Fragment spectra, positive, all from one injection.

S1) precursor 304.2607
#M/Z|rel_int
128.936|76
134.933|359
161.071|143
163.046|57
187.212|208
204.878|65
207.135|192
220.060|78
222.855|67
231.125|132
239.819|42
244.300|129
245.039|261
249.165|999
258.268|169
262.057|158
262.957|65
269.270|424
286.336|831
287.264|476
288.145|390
Ion formula probably C18H35NNaO+. This ion alone may not settle the call. Much of the strong signal is not assigned to this ion. Retention time: 36.5 min.

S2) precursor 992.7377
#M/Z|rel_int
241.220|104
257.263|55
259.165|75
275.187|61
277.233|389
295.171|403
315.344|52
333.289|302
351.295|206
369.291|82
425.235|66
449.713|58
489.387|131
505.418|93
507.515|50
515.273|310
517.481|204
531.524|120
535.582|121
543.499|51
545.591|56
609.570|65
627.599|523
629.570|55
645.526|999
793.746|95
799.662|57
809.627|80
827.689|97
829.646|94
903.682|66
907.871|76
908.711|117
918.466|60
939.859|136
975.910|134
Ion formula probably C57H102NO12+. A better scan would help confirm this. Retention time: 36.4 min.

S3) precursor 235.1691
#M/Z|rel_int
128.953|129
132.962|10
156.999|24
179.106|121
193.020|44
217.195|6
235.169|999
Ion formula probably C15H23O2+. Retention time: 36.5 min.

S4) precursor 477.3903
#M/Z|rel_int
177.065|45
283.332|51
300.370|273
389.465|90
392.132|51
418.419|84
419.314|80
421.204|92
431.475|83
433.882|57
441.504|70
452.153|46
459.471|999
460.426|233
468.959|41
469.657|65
Ion formula probably C28H54NaO4+. This ion alone may not settle the call. Retention time: 36.2 min.

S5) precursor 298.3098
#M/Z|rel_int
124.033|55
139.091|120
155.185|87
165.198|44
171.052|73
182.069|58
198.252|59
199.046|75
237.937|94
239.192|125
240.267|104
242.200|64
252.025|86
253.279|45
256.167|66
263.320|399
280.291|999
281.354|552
Ion formula probably C19H40NO+. Much of the strong signal is not assigned to this ion. Retention time: 36.3 min.

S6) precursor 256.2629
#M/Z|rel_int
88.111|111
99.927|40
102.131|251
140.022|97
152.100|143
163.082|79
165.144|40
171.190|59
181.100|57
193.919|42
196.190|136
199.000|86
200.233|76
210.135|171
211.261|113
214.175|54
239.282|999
Ion formula probably C16H34NO+. Much of the strong signal is not assigned to this ion. Retention time: 36.1 min.

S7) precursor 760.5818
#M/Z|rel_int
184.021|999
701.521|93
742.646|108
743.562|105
Ion formula probably C42H83NO8P+. Retention time: 36.3 min.

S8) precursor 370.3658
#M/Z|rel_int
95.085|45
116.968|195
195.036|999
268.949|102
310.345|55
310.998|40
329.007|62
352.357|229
Ion formula probably C23H48NO2+. A better scan would help confirm this. Much of the strong signal is not assigned to this ion. Retention time: 36.3 min.

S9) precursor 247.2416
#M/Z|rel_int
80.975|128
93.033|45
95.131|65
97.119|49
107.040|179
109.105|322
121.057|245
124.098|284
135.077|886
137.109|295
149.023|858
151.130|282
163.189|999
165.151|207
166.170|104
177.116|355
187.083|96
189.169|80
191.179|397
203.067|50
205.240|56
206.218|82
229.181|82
The ion is C18H31+. A better scan would help confirm this. Much of the strong signal is not assigned to this ion. Retention time: 36.0 min.

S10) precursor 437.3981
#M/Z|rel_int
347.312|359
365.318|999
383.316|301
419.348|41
Ion formula probably C28H53O3+. A better scan would help confirm this. Much of the strong signal is not assigned to this ion. Retention time: 36.4 min.

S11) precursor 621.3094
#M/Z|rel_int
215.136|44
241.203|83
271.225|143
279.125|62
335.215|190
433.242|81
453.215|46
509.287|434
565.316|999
The ion is C33H51O7P2+. A better scan would help confirm this. Retention time: 36.6 min.

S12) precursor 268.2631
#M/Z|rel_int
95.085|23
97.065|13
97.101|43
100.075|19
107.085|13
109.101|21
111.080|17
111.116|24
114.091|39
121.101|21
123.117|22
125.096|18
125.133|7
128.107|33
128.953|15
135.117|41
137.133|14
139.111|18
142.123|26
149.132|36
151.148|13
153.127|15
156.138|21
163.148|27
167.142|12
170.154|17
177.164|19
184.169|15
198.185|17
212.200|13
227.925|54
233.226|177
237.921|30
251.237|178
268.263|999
Tentatively the lipid FA 17:1 amide (C17H33NO, [M+H]+). (p = 0.59). Retention time: 35.9 min.
Peak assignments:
  95.085 C7H11+
  97.065 C6H9O+
  97.101 C7H13+
  100.075 C5H10NO+
  107.085 C8H11+
  109.101 C8H13+
  111.080 C7H11O+
  111.116 C8H15+
  114.091 C6H12NO+
  121.101 C9H13+
  123.117 C9H15+
  125.096 C8H13O+
  125.133 C9H17+
  128.107 C7H14NO+
  135.117 C10H15+
  137.133 C10H17+
  139.111 C9H15O+
  142.123 C8H16NO+
  151.148 C11H19+
  153.127 C10H17O+
  156.138 C9H18NO+
  167.142 C11H19O+
  170.154 C10H20NO+
  184.169 C11H22NO+
  198.185 C12H24NO+
  212.200 C13H26NO+
  233.226 C17H29+
  251.237 C17H31O+
  268.263 precursor

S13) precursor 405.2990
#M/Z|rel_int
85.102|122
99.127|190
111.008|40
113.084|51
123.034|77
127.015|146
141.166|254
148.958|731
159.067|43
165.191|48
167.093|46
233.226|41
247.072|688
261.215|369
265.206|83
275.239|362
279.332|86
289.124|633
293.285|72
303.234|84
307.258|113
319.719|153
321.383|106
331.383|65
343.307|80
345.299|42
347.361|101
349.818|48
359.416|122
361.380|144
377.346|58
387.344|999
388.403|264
Ion formula probably C25H41O4+. A better scan would help confirm this. Much of the strong signal is not assigned to this ion. Retention time: 36.3 min.

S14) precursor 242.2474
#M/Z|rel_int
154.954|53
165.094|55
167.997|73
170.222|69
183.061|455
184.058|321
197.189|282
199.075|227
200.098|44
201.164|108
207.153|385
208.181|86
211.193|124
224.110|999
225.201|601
Ion formula probably C15H32NO+. A better scan would help confirm this. Much of the strong signal is not assigned to this ion. Retention time: 35.9 min.

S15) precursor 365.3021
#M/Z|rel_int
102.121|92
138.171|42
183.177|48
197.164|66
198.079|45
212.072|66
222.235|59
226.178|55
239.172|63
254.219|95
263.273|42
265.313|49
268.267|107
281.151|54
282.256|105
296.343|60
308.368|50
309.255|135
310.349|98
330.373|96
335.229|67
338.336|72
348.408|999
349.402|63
Ion formula probably C21H42NaO3+. This ion alone may not settle the call. Much of the strong signal is not assigned to this ion. Retention time: 36.1 min.

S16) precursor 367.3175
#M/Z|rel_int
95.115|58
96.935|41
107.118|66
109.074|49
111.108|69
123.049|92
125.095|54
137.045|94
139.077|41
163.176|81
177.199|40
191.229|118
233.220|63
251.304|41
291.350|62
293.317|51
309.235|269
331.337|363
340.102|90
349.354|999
Ion formula probably C21H44NaO3+. This ion alone may not settle the call. Much of the strong signal is not assigned to this ion. Retention time: 35.9 min.

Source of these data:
Organism: Homo sapiens
Acquired on: LTQ Orbitrap Velos
Sample metadata: method: lipidomics, positive mode; time: 12 hours; material: Calu-3 2B4 cells; treatment: MERS-CoV delta4b mutant infection
Data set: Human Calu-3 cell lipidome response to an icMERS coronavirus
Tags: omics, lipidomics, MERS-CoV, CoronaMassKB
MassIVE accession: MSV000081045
